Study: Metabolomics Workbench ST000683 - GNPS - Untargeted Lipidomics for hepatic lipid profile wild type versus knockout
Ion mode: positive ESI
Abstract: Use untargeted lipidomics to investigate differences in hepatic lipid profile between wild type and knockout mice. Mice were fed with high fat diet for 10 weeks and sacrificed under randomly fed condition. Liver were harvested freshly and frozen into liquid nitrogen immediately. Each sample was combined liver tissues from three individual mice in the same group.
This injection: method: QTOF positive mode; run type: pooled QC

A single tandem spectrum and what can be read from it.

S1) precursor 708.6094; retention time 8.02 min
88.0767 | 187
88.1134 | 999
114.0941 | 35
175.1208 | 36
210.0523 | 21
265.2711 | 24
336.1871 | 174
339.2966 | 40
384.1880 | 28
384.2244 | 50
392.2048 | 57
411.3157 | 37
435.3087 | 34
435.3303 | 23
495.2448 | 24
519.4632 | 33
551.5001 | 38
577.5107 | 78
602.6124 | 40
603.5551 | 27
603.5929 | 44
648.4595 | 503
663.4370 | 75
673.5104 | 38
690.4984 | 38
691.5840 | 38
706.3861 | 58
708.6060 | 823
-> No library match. Formula: undetermined. Small ions: 88.1134 C5H14N+, 88.0767 C4H10NO+.
